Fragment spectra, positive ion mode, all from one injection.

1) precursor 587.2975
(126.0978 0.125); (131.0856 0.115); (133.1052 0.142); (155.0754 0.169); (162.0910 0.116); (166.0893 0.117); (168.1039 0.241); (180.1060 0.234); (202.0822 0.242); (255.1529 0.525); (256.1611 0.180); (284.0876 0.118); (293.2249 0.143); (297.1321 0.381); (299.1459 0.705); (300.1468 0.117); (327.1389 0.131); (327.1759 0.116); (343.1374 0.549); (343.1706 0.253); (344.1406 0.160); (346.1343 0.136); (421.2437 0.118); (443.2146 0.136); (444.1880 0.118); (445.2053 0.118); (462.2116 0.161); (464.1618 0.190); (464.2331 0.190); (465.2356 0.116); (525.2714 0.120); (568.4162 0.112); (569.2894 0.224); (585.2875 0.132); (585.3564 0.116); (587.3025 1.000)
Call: Losses from the precursor: H2O to 569.2894. Small ions: 131.0856 C10H11+. RT = 6.9 min

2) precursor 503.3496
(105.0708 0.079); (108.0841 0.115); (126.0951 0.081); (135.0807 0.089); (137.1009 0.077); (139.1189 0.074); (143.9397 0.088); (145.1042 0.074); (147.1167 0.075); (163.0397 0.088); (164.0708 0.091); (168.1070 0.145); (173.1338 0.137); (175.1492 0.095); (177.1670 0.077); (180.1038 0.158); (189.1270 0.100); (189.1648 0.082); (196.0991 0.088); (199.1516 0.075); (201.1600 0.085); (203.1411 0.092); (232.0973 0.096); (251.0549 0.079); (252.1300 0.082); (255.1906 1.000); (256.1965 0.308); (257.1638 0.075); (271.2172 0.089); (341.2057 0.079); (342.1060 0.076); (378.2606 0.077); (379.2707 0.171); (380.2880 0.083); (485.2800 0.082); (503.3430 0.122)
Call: Tentative composition C29H47N2O5+. A better scan would help confirm this. Some main peaks are unassigned, so the spectrum may be mixed. RT = 6.9 min

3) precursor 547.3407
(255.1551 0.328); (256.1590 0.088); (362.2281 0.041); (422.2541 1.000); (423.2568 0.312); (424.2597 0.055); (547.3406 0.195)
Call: Formula candidates: C27H51N2O7S+, score 0.21. RT = 6.9 min

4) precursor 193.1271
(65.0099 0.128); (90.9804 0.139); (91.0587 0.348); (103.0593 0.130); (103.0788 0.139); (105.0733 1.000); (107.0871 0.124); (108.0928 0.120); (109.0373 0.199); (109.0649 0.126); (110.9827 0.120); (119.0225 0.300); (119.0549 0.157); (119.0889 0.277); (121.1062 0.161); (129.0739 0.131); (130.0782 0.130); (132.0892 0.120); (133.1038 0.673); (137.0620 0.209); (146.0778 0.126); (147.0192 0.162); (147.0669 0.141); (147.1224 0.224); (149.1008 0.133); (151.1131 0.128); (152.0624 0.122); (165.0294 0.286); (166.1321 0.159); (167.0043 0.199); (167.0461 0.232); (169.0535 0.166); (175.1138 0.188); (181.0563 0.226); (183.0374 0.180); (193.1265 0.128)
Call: Losses from the precursor: CH2O2 to 147.1224. Small ions: 147.1224 C5H15N4O+. RT = 7.1 min

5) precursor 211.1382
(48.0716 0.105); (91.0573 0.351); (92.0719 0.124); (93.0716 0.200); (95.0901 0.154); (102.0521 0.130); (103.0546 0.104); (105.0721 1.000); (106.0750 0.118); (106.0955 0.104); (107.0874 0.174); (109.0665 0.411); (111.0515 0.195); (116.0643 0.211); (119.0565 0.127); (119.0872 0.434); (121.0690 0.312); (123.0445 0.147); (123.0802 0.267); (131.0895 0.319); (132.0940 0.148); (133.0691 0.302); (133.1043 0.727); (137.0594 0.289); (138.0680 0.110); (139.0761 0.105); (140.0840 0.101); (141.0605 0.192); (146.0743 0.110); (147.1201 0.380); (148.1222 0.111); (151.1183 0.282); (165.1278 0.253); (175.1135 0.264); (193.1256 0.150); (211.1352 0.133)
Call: No confident match or formula. RT = 7.1 min

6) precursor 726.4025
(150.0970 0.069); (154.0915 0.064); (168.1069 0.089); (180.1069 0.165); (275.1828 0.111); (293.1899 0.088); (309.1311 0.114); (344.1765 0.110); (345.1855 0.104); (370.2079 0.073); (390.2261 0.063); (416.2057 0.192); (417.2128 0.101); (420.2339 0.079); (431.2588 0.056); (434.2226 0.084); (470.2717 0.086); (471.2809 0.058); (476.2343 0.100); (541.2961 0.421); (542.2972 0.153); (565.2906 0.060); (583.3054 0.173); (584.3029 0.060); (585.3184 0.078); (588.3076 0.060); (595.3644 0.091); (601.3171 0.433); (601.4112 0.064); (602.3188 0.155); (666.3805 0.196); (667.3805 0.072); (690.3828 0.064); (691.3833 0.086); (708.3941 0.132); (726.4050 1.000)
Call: Losses from the precursor: H2O to 708.3941, 2 H2O to 690.3828, C2H4O2 to 666.3805. RT = 7.2 min

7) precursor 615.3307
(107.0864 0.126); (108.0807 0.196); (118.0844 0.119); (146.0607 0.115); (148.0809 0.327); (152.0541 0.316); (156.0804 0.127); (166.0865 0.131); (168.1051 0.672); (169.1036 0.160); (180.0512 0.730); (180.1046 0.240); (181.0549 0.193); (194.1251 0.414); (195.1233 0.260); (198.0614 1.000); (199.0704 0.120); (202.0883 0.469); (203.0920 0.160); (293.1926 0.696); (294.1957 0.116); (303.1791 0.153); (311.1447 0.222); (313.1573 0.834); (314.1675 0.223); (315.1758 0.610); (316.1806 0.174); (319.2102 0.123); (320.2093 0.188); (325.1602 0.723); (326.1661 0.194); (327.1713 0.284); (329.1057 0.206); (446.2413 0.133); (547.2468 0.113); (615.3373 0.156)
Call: Small ions: 156.0804 C11H10N+, 108.0807 C7H10N+, 107.0864 C8H11+. RT = 7.4 min

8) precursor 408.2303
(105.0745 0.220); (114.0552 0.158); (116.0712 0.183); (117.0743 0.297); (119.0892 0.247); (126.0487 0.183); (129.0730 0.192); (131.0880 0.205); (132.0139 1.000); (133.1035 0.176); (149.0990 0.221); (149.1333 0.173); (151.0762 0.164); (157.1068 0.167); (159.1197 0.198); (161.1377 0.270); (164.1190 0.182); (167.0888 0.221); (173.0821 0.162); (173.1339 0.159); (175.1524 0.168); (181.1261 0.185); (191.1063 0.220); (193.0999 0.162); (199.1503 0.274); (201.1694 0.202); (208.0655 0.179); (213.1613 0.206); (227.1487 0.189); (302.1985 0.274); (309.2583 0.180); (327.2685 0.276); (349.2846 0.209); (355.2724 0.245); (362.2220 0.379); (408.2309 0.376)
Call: Losses from the precursor: CH2O2 to 362.2220. Small ions: 149.1333 C11H17+, 116.0712 C5H10NO2+, 114.0552 C5H8NO2+. RT = 7.6 min

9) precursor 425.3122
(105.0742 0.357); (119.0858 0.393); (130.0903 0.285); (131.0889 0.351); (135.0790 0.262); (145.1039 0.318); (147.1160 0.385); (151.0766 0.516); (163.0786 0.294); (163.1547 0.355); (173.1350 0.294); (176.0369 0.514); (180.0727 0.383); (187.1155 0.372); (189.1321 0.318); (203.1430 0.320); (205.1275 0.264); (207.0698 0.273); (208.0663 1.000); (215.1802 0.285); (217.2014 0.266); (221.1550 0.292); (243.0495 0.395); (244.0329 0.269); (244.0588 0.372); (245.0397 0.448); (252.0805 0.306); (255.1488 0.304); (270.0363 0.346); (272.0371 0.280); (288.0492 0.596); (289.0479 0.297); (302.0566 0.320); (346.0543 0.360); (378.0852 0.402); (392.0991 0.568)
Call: Small ions: 163.1547 C6H19N4O+, 119.0858 C9H11+. RT = 7.6 min

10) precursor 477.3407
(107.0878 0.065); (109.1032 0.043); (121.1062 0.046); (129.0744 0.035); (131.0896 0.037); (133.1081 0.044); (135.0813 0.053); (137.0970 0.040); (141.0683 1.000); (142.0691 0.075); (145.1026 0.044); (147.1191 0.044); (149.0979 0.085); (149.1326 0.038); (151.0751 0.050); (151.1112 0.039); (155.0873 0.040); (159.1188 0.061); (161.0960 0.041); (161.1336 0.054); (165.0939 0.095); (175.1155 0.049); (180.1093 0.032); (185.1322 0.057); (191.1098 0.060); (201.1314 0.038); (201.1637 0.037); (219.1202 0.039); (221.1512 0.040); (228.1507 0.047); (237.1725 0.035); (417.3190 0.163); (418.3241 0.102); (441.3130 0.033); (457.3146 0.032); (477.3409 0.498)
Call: Losses from the precursor: C2H4O2 to 417.3190. Small ions: 135.0813 C9H11O+. RT = 7.7 min

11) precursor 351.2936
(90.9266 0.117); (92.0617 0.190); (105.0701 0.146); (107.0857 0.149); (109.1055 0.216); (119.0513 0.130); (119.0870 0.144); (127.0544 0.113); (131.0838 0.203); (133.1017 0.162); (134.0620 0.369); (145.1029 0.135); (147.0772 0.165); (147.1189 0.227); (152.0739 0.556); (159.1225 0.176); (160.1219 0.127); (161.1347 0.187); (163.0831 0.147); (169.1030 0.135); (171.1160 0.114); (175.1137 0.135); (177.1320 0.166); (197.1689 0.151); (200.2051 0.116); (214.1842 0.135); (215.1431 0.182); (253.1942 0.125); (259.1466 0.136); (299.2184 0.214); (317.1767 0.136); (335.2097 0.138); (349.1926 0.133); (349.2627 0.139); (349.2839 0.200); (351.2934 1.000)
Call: Small ions: 133.1017 C10H13+, 127.0544 C10H7+, 107.0857 C8H11+, 105.0701 C8H9+. RT = 7.8 min

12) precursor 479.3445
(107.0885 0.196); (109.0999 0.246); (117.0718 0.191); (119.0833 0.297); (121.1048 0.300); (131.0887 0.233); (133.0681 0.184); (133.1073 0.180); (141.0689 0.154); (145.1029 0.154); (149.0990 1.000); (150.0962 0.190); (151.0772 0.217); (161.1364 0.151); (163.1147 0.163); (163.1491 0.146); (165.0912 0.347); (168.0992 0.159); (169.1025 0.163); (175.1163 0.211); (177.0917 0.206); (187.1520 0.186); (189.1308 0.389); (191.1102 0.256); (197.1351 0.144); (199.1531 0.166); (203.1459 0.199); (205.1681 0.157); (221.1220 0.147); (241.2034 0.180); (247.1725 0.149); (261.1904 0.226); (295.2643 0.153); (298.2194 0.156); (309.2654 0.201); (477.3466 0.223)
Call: Small ions: 163.1491 C12H19+. RT = 7.8 min

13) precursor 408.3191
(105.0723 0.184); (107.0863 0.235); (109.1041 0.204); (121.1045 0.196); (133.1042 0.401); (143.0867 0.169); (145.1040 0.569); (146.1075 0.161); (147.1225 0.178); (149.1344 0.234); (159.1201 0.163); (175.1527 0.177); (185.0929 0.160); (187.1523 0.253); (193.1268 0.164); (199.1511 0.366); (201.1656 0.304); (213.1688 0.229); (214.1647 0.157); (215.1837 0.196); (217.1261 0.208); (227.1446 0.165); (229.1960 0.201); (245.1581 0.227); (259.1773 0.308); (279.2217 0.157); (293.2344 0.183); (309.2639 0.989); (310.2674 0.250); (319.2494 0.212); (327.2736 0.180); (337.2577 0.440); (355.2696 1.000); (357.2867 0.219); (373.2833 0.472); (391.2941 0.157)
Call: Losses from the precursor: NH3 to 391.2941, H2O + NH3 to 373.2833. Small ions: 147.1225 C5H15N4O+, 107.0863 C8H11+. RT = 7.9 min

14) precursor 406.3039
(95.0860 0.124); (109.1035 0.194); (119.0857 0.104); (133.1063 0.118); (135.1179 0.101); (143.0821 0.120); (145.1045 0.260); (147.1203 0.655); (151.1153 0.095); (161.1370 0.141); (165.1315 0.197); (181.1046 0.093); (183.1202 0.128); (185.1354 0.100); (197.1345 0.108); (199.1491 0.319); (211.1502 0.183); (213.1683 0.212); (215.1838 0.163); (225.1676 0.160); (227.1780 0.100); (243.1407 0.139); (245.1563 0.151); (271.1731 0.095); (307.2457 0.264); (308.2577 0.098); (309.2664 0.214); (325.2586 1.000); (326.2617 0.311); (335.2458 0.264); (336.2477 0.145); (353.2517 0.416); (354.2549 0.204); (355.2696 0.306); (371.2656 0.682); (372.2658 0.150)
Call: Losses from the precursor: H2O + NH3 to 371.2656. Small ions: 119.0857 C9H11+, 95.0860 C7H11+. RT = 8.0 min

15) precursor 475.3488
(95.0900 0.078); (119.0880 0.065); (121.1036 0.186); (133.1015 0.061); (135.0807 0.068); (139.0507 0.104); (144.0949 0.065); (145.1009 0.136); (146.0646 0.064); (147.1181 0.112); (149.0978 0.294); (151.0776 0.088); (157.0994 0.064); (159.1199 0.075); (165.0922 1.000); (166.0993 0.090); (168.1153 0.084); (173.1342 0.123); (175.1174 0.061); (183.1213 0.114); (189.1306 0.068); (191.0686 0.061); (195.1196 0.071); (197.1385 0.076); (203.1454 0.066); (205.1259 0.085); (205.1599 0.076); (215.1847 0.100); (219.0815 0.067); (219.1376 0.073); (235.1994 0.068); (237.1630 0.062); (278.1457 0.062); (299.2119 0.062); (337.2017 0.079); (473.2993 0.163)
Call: Small ions: 145.1009 C11H13+, 133.1015 C10H13+. RT = 8.1 min

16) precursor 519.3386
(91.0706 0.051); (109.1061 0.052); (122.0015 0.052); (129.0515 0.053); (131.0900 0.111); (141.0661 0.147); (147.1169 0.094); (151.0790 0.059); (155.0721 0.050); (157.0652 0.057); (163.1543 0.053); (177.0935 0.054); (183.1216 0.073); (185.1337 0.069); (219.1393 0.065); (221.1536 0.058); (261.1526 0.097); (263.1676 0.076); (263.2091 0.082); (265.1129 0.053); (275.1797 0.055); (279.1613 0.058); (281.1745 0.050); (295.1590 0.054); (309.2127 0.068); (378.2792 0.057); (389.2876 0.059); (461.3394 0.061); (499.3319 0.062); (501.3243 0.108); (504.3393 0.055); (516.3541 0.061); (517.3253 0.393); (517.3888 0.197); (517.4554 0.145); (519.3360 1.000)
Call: Losses from the precursor: H2O to 501.3243, HF to 499.3319. Small ions: 163.1543 C6H19N4O+, 147.1169 C11H15+. RT = 8.2 min

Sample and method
Organisms in the study include: Homo sapiens, Rattus norvegicus
Instrument: maXis
Preparation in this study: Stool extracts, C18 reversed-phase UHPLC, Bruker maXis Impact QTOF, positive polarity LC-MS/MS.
Material: stool
Method: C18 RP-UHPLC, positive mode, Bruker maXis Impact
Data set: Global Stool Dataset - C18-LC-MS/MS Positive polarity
